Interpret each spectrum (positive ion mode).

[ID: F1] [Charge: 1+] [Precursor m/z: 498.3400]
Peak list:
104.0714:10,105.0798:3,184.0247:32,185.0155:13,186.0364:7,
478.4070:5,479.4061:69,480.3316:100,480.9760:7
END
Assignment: Tentative composition C27H48NO7+. Retention 15.8 min.

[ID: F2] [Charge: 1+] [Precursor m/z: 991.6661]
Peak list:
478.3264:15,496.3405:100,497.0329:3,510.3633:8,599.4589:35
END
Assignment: The ion is C48H101N2O14P2+. This scan alone may not settle the call. Estimated probability 0.97. Retention 15.8 min.
Assigned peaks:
  599.4589: C33H63N2O7+
  510.3633: C25H52NO9+
  496.3405: C31H46NO4+
  478.3264: C24H49NO6P+

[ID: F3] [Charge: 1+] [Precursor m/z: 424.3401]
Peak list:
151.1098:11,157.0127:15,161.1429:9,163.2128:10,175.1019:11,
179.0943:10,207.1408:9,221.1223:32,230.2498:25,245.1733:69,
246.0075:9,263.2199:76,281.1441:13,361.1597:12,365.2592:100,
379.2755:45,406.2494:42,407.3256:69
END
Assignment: Tentative composition C25H46NO4+. This scan alone may not settle the call. Retention 15.8 min.

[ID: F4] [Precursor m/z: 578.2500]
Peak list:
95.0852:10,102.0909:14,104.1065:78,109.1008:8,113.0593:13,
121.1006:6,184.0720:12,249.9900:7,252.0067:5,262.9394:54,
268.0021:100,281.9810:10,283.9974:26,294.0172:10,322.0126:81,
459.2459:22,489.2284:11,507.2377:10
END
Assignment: Small ions: 121.1006 C9H13+, 113.0593 C6H9O2+, 109.1008 C8H13+, 104.1065 C5H14NO+, 102.0909 C5H12NO+, 95.0852 C7H11+. Retention 15.9 min.

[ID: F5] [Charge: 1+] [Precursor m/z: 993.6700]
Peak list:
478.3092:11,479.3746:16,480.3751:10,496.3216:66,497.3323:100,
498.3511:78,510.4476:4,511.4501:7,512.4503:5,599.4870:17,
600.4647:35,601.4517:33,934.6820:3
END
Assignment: Tentative composition C48H101N2O14P2+. The selected precursor is its M+2 isotope peak. Estimated probability 0.58. Retention 15.9 min.

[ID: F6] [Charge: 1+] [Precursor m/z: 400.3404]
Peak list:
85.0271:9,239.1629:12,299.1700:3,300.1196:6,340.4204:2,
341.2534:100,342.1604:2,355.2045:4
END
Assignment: Tentative composition C23H46NO4+. Retention 16.0 min.

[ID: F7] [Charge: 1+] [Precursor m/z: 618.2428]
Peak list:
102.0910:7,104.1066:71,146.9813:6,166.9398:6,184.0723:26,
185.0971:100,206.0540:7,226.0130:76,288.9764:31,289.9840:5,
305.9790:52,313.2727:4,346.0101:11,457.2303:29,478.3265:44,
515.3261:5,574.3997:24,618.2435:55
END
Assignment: Small ions: 104.1066 C5H14NO+, 102.0910 C5H12NO+. Retention 16.1 min.

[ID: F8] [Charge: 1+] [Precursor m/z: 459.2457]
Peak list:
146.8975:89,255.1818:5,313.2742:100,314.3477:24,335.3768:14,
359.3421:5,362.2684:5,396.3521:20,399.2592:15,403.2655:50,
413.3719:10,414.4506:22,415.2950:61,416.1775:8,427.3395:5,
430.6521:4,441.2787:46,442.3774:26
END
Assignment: Tentative composition C21H41NaO7P+. Retention 16.2 min.

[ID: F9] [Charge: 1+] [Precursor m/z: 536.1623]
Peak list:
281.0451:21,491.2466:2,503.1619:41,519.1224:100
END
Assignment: Likely siloxane background ion. This scan alone may not settle the call. Estimated probability 0.93. Retention 16.3 min.

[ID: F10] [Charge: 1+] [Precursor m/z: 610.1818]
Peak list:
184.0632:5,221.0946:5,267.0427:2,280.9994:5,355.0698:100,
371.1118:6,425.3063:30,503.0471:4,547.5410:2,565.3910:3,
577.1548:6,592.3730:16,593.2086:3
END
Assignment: Likely siloxane background ion. This scan alone may not settle the call. Estimated probability 0.93. Retention 16.3 min.

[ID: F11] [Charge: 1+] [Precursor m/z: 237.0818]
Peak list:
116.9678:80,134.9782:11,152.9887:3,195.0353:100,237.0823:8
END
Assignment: Probably not a sample metabolite as such: calcium adduct ion, CaC8H21O3S+. Estimated probability 0.93. Retention 16.5 min.

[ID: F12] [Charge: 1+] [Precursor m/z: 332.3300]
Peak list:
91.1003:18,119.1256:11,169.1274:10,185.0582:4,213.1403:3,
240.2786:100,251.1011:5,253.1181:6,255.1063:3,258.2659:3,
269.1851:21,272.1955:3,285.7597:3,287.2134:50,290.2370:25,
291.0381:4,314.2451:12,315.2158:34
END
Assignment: The ion is C23H42N+. This scan alone may not settle the call. Retention 16.7 min.

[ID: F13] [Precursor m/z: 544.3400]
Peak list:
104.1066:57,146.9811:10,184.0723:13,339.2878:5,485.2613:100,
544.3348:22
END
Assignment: Tentative composition C28H51NO7P+. This scan alone may not settle the call. Retention 16.7 min.

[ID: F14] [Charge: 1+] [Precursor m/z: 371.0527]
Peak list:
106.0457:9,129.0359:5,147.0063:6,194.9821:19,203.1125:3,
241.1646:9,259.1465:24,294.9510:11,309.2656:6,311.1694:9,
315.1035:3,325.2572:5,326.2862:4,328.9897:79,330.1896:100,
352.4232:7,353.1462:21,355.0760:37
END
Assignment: Likely metal adduct ion. This scan alone may not settle the call. Estimated probability 0.75. Retention 16.8 min.

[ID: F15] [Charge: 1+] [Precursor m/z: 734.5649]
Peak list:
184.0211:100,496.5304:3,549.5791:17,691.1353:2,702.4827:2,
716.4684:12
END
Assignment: Tentative composition C40H81NO8P+. This scan alone may not settle the call. Retention 16.8 min.

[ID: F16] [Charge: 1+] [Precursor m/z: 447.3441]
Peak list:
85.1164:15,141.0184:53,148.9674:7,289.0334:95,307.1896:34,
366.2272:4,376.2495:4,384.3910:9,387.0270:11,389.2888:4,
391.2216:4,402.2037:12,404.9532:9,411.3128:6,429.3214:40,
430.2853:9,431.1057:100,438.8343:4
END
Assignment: Tentative composition C28H47O4+. This scan alone may not settle the call. Some main peaks are unassigned, so the spectrum may be mixed. Retention 16.9 min.

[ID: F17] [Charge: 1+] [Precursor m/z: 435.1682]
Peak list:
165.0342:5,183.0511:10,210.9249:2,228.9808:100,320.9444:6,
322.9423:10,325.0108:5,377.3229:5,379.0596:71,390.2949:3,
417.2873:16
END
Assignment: C19H33O7P2+; most likely C19H32O7P2 as [M+H]+. No structure assigned. This scan alone may not settle the call. Estimated probability 0.76. Retention 17.0 min.
Ranked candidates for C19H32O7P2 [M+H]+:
  CC(C)(C)c1ccc(OP2OCC(CO)(COP(O)O)CO2)c(C(C)(C)C)c1 (in silico) (0.13)
  other (0.87)
Assigned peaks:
  228.9808: C8H7O4P2+

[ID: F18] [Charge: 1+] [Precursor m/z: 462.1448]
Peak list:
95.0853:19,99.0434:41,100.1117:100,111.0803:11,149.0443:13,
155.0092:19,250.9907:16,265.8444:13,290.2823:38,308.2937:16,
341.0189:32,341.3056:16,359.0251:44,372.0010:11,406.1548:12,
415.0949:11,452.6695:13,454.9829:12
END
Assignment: Small ions: 111.0803 C7H11O+, 100.1117 C6H14N+, 95.0853 C7H11+. Retention 17.0 min.

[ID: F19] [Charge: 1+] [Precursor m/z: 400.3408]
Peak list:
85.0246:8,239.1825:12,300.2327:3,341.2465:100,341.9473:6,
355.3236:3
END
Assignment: Tentative composition C23H46NO4+. Some main peaks are unassigned, so the spectrum may be mixed. Retention 17.1 min.

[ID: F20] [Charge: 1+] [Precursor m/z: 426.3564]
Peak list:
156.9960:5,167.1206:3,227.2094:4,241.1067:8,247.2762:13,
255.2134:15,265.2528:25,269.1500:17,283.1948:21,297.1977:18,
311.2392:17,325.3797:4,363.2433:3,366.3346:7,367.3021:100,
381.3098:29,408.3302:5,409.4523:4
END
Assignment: Tentative composition C25H48NO4+. Some main peaks are unassigned, so the spectrum may be mixed. Retention 17.1 min.

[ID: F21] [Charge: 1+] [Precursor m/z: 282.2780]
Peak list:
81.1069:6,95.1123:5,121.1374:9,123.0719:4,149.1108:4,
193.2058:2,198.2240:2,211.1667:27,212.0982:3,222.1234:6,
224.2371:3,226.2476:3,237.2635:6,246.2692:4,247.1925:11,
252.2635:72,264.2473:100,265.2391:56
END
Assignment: Tentative composition C18H36NO+. Retention 17.1 min.

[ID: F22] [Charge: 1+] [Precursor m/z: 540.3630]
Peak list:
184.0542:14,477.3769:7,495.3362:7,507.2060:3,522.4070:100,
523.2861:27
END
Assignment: The ion is C26H55NO8P+. This scan alone may not settle the call. Some main peaks are unassigned, so the spectrum may be mixed. Retention 17.3 min.

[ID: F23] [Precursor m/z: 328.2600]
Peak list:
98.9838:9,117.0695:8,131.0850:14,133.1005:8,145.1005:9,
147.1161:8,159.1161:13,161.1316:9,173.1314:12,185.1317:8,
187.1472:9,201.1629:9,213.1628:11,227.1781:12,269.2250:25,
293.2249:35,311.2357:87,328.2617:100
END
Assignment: Tentative composition C22H34NO+. Estimated probability 0.80. Retention 17.4 min.
Assigned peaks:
  328.2617: C22H34NO+ (precursor)
  311.2357: C22H31O+
  293.2249: C22H29+
  269.2250: C20H29+
  227.1781: C17H23+
  213.1628: C16H21+
  201.1629: C15H21+
  187.1472: C14H19+
  185.1317: C14H17+
  173.1314: C13H17+
  161.1316: C12H17+
  159.1161: C12H15+
  147.1161: C11H15+
  145.1005: C11H13+
  133.1005: C10H13+
  131.0850: C10H11+
  117.0695: C9H9+

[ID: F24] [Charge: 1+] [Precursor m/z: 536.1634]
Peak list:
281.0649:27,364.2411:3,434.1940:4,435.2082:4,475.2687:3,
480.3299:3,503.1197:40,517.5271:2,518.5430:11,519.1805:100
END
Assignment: Likely siloxane background ion. This scan alone may not settle the call. Estimated probability 0.93. Retention 17.4 min.

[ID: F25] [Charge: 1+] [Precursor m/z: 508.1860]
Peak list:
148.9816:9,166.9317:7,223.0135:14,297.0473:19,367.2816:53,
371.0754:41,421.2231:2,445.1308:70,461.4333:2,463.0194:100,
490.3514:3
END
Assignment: Likely siloxane background ion. This scan alone may not settle the call. Estimated probability 0.93. Retention 17.6 min.

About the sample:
Source: Mus musculus
Instrument: LTQ Orbitrap Velos
Study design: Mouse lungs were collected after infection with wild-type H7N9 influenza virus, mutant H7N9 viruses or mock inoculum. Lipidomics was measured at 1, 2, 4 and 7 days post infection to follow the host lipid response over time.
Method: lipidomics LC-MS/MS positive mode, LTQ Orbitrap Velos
Time: 4 days
Material: lung
Data set: Mouse lung lipidome response to a wild type infectious clone of H7N9 Influenza virus and mutants
